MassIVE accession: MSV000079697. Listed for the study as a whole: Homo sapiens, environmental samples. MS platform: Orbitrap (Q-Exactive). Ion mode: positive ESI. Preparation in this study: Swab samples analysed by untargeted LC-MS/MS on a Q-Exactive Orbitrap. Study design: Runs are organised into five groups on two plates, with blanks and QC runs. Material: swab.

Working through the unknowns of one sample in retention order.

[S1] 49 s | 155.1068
79.055 <15> C6H7+ loss of C3H8O2, 81.071 <56> C6H9+ loss of C3H6O2, 83.050 <18> C5H7O+ loss of C4H8O, 85.029 <30> C4H5O2+ loss of C5H10, 85.065 <14> C5H9O+ loss of C4H6O, 90.948 <15>, 91.055 <16> C7H7+ loss of C2H8O2, 93.070 <28> C7H9+ loss of C2H6O2, 95.050 <80> C6H7O+ loss of C3H8O, 95.086 <52> C7H11+ loss of C2H4O2, 97.065 <100> C6H9O+ loss of C3H6O, 99.045 <41> C5H7O2+ loss of C4H8, 109.065 <72> C7H9O+ loss of C2H6O, 109.101 <28> C8H13+ loss of CH2O2, 110.072 <84>, 111.044 <56> C6H7O2+ loss of C3H8, 111.081 <29> C7H11O+ loss of C2H4O, 113.096 <18> C7H13O+ loss of C2H2O, 113.964 <70>, 127.076 <13> C7H11O2+ loss of C2H4, 131.974 <28>, 137.025 <13>, 137.036 <32>, 137.060 <29>, 137.096 <16> C9H13O+ loss of H2O, 138.091 <27>, 139.075 <19> C8H11O2+ loss of CH4, 155.107 <58> C9H15O2+ (precursor)
Call: Likely formula C9H14O2 ([M+H]+, ion C9H15O2+).

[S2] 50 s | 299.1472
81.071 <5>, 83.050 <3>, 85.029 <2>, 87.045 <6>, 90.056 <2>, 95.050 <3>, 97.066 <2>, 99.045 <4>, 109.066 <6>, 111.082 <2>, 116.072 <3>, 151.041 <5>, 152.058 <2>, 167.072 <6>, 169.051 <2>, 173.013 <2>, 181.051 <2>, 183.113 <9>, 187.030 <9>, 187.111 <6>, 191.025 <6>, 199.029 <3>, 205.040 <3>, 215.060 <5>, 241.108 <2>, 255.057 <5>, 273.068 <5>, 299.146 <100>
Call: Tentative composition C13H24NaO6+. This scan alone may not settle the call.

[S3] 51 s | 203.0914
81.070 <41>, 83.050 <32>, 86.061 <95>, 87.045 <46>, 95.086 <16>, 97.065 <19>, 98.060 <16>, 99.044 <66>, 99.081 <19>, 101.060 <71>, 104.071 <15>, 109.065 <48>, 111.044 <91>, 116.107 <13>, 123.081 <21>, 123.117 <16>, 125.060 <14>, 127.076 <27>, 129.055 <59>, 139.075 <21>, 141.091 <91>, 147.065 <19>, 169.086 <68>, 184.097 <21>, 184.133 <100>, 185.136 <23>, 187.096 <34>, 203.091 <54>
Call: Mass differences fit CH2O2 + H2O to 139.075. Fragments with one fitting formula: 141.091 C8H13O2+, 129.055 C6H9O3+, 127.076 C7H11O2+, 125.060 C7H9O2+, 111.044 C6H7O2+, 109.065 C7H9O+, 101.060 C5H9O2+, 99.081 C6H11O+, 99.044 C5H7O2+, 98.060 C5H8NO+, 97.065 C6H9O+, 95.086 C7H11+, 87.045 C4H7O2+, 86.061 C4H8NO+, 83.050 C5H7O+, 81.070 C6H9+.

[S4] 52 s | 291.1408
81.071 <1>, 84.045 <3>, 86.097 <1>, 95.051 <1>, 99.045 <1>, 106.051 <2>, 109.066 <1>, 123.044 <7> C7H7O2+, 130.051 <1>, 131.083 <2>, 132.103 <1>, 139.039 <15> C7H7O3+, 140.043 <1>, 145.032 <9>, 147.044 <4>, 159.078 <1>, 162.061 <2>, 165.057 <2>, 167.072 <1>, 171.101 <4> C9H15O3+, 198.090 <2>, 205.992 <2>, 207.068 <1>, 214.966 <1>, 215.060 <1>, 249.983 <1>, 267.994 <2>, 291.141 <100> C11H24NaO7+ (precursor)
Call: Likely formula C11H24O7 ([M+Na]+, ion C11H24NaO7+). This ion alone may not settle the call.

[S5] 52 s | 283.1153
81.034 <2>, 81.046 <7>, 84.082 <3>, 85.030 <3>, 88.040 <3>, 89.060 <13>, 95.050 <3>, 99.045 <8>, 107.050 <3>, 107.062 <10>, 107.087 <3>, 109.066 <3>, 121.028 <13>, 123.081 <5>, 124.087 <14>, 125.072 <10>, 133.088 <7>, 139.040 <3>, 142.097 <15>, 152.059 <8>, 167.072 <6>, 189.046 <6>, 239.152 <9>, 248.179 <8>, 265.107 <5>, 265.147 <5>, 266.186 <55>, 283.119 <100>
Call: Mass differences fit C2H8NO4P to 142.097. Fragments with one fitting formula: 142.097 C6H12N3O+, 124.087 C6H10N3+, 89.060 C4H9O2+.

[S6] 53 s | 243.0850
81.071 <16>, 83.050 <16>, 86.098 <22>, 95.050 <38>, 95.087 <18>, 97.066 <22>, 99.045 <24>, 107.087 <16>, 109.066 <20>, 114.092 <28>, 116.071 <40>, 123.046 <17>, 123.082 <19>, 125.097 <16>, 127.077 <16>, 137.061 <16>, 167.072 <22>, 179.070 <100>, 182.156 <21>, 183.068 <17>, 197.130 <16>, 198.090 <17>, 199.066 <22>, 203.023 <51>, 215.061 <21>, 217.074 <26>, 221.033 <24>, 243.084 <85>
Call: Fragments with one fitting formula: 99.045 C5H7O2+, 95.050 C6H7O+.

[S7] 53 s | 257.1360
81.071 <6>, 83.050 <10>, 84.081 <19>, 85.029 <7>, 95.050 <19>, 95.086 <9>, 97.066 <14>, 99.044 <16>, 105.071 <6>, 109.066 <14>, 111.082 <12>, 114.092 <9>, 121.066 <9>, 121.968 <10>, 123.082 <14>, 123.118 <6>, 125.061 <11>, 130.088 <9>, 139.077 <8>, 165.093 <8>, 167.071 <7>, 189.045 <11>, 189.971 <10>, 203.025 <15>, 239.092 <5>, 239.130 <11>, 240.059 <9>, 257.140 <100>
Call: Fragments with one fitting formula: 84.081 C5H10N+.

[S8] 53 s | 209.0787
93.070 <3>, 95.050 <3>, 99.045 <4> C5H7O2+, 105.034 <8> C7H5O+, 109.065 <4>, 121.065 <5> C8H9O+ loss of CH5NaO3, 122.097 <4>, 149.060 <25> C9H9O2+ loss of H5NaO2, 151.039 <4>, 151.075 <3>, 167.070 <100> C9H11O3+ loss of H3NaO, 177.054 <3>, 181.086 <9>, 187.028 <7>, 193.085 <4>, 205.038 <3>, 205.056 <4>, 209.078 <42> C9H14NaO4+ (precursor)
Call: Tentative composition C9H14NaO4+. This scan alone may not settle the call.

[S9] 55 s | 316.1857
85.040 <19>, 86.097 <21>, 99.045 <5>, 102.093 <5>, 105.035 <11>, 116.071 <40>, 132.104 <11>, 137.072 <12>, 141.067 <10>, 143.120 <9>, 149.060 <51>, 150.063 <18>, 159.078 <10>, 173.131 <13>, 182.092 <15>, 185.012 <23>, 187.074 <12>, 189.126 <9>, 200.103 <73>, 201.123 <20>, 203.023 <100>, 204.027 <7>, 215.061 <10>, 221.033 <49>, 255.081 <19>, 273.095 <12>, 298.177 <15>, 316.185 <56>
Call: Mass differences fit H2O to 298.177. Fragments with one fitting formula: 116.071 C5H10NO2+, 86.097 C5H12N+, 85.040 C3H5N2O+.

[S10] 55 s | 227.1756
79.055 <2> C6H7+, 84.045 <6> C4H6NO+, 86.097 <3> C5H12N+, 96.081 <20> C6H10N+, 97.065 <2> C6H9O+, 97.084 <1>, 113.108 <4> C6H13N2+, 114.092 <15> C6H12NO+, 115.076 <1> C6H11O2+, 115.095 <1>, 116.071 <4> C5H10NO2+, 118.086 <5> C5H12NO2+, 123.081 <2>, 125.060 <1> C7H9O2+, 146.117 <1> C7H16NO2+ loss of C5H7N, 149.060 <1>, 151.075 <3>, 167.070 <25>, 169.086 <5>, 183.013 <2>, 183.113 <8> C9H15N2O2+ loss of C3H8, 187.005 <2>, 193.086 <1>, 205.016 <1>, 209.079 <1>, 209.165 <21> C12H21N2O+ loss of H2O, 210.168 <3>, 227.175 <100> C12H23N2O2+ (precursor)
Call: Ion formula C12H23N2O2+; adduct and structure open. This scan alone may not settle the call.

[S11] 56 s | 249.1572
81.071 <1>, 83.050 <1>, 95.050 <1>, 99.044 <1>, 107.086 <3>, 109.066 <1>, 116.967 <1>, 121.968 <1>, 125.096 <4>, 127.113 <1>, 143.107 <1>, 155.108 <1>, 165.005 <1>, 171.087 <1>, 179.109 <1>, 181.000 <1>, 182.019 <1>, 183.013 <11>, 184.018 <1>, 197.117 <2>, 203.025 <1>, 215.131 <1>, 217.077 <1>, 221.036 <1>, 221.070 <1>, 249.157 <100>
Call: Ion formula C12H22N2NaO2+; adduct and structure open. This scan alone may not settle the call.

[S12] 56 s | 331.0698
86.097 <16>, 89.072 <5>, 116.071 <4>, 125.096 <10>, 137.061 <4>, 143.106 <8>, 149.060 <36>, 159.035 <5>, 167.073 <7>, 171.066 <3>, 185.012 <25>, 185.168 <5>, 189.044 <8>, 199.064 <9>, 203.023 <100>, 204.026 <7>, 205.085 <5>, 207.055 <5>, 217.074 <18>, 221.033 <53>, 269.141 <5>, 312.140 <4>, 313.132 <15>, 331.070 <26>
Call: Mass differences fit C6H10O4 to 185.012. Fragments with one fitting formula: 86.097 C5H12N+.

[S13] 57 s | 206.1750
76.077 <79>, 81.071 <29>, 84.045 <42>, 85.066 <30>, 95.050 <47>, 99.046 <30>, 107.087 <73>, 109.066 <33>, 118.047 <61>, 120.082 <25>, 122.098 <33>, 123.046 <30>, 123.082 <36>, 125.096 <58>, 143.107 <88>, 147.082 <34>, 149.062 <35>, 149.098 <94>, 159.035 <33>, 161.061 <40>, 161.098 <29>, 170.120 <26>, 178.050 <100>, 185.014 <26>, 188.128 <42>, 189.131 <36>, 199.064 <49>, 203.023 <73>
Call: Tentative composition C10H24NO3+. Much of the strong signal is not assigned to this ion.

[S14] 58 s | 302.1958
81.071 <6> C6H9+, 84.082 <4>, 86.097 <9> C5H12N+, 102.092 <100> C5H12NO+, 103.096 <6>, 107.087 <4>, 123.044 <11> C7H7O2+, 123.117 <25> C9H15+, 125.096 <6>, 132.102 <6> C6H14NO2+, 137.060 <21> C8H9O2+, 139.041 <5>, 143.108 <8>, 147.046 <6>, 151.039 <33> C8H7O3+, 165.057 <4>, 171.088 <4>, 173.059 <5>, 180.093 <4>, 181.052 <4>, 199.067 <4>, 203.026 <4>, 215.040 <3>, 217.078 <6>, 240.137 <3>, 302.196 <70> C15H28NO5+ (precursor)
Call: Tentatively CC1(C)CC(OC(=O)CCC(=O)O)CC(C)(C)N1CCO (C15H27NO5, [M+H]+).
Possible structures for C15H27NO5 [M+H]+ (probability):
  CC1(C)CC(OC(=O)CCC(=O)O)CC(C)(C)N1CCO, p=69%
  something else, p=31%

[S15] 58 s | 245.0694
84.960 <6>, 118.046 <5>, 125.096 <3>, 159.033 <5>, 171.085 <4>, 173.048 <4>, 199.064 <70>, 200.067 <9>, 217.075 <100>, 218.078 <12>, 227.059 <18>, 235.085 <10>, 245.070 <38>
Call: Likely metal adduct ion.

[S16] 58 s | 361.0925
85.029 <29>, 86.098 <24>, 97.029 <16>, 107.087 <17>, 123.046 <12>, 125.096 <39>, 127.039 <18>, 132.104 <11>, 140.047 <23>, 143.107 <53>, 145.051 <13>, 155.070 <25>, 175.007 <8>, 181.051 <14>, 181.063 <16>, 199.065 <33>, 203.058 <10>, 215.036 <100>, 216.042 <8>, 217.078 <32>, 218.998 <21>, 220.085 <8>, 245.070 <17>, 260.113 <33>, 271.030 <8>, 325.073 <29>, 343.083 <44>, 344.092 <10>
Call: Mass differences fit H2O to 343.083, 2 H2O to 325.073. Fragments with one fitting formula: 155.070 C8H11O3+, 145.051 C7H5N4+, 143.107 C8H15O2+, 127.039 C6H7O3+, 97.029 C5H5O2+, 85.029 C4H5O2+.

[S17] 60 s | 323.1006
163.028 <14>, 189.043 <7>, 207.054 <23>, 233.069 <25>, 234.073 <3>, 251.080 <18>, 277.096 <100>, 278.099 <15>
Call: Likely metal adduct ion.

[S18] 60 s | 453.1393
123.044 <52> C7H7O2+, 124.048 <5>, 139.039 <100> C7H7O3+, 140.042 <10>, 147.044 <14> C9H7O2+, 151.039 <4> C8H7O3+, 165.055 <23> C9H9O3+, 207.068 <5>, 291.086 <32> C15H15O6+, 292.090 <6>
Call: [M+H]+ of C21H24O11; a weak lead is Catechin 7-O-glucopyranoside, OCC1OC(Oc2cc(O)c3c(c2)OC(c2ccc(O)c(O)c2)C(O)C3)C(O)C(O)C1O or something close to it. Class: Flavonoids.
Possible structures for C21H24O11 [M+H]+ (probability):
  Catechin 7-O-glucopyranoside, OCC1OC(Oc2cc(O)c3c(c2)OC(c2ccc(O)c(O)c2)C(O)C3)C(O)C(O)C1O, p=50%
  Catechin-5-O-glucoside, OCC1OC(Oc2cc(O)cc3c2CC(O)C(c2ccc(O)c(O)c2)O3)C(O)C(O)C1O, p=17%
  Catechin 4'-O-glucopyranoside, OCC1OC(Oc2ccc(C3Oc4cc(O)cc(O)c4CC3O)cc2O)C(O)C(O)C1O, p=7%
  Catechin 3'-glucoside, OCC1OC(Oc2cc(C3Oc4cc(O)cc(O)c4CC3O)ccc2O)C(O)C(O)C1O, p=5%
  something else, p=21%

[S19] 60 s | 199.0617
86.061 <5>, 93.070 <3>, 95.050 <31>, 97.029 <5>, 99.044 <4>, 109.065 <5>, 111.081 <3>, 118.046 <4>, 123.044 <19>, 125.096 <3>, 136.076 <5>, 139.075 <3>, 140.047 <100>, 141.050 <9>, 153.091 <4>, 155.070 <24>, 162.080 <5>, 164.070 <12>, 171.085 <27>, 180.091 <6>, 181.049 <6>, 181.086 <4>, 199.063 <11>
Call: Fragments with one fitting formula: 155.070 C8H11O3+, 136.076 C8H10NO+, 123.044 C7H7O2+, 95.050 C6H7O+.
